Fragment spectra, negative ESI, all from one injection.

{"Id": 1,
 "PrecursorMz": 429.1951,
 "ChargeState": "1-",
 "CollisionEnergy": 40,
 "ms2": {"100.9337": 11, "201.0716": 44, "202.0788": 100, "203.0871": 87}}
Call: Probably not a sample metabolite as such: copper adduct ion, CuC18H39N2O3Cl-. Confidence 0.55. Observed at 7.4 min.

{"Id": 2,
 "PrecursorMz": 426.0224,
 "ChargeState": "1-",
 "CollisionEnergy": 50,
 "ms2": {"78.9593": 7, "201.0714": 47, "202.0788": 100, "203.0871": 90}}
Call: Ranked ion formulas (unconfirmed): C17H18BrClN3O3- 0.48. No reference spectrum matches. Observed at 7.4 min.

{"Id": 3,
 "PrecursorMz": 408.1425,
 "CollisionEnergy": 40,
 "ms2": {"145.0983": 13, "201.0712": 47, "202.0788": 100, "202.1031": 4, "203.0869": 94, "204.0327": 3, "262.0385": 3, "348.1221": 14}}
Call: Probably not a sample metabolite as such: copper adduct ion, CuC14H33O9-. Confidence 0.68. Observed at 7.4 min.

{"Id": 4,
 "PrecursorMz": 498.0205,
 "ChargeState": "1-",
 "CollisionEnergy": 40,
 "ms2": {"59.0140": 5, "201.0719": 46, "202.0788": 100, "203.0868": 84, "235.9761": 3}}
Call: Probably not a sample metabolite as such: copper adduct ion, CuC18H20O11Na-. Confidence 0.68. Observed at 7.4 min.

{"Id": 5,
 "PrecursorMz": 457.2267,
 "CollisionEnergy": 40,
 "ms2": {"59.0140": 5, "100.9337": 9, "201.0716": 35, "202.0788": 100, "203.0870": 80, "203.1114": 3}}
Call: Ranked ion formulas (unconfirmed): C23H37O7S- 0.13. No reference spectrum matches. The spectrum may be mixed. Observed at 7.4 min.

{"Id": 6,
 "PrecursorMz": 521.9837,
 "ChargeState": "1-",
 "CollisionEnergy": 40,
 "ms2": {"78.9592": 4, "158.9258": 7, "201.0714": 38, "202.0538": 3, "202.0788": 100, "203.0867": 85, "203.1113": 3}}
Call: Composition C10H15N5O14P3-; not identified further. Observed at 7.7 min.

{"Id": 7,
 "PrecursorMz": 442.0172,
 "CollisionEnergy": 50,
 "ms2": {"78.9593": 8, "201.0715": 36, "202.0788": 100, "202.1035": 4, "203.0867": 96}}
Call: Probably not a sample metabolite as such: copper adduct ion, CuC14H19O12-. Confidence 0.54. The spectrum may be mixed. Observed at 7.9 min.

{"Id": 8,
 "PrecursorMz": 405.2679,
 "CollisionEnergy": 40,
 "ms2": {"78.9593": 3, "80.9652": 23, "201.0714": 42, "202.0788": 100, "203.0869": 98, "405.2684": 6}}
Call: Ranked ion formulas (unconfirmed): C21H41O5S- 0.34. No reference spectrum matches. Observed at 7.9 min.

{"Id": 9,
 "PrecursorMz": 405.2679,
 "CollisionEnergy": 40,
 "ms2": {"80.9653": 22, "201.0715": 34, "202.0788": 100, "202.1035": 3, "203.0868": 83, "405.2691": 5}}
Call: Ranked ion formulas (unconfirmed): C21H41O5S- 0.49. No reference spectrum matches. Observed at 8.7 min.

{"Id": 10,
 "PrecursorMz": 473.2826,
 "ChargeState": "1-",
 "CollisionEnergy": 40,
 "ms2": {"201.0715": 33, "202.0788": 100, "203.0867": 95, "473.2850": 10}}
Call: Ranked ion formulas (unconfirmed): C28H42O4P- 0.39. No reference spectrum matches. Observed at 9.0 min.

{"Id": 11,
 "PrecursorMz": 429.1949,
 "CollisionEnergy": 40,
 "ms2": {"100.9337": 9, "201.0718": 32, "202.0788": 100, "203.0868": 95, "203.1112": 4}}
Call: Probably not a sample metabolite as such: copper adduct ion, CuC18H39N2O3Cl-. Confidence 0.55. The spectrum may be mixed. Observed at 9.4 min.

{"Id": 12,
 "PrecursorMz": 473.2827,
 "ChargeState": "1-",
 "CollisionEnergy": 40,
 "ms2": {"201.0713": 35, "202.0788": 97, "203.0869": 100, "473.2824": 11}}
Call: Ranked ion formulas (unconfirmed): C28H42O4P- 0.69. The first would be C28H43O4P as [M-H]-. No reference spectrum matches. Observed at 9.4 min.

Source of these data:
MS platform: Thermo Orbitrap Exploris 120
Run type: pooled QC
Sample: chromatography: HILIC; Premier ZHILIC column (2.1 × 100 mm, 1.7 μm); material: Colon
Study: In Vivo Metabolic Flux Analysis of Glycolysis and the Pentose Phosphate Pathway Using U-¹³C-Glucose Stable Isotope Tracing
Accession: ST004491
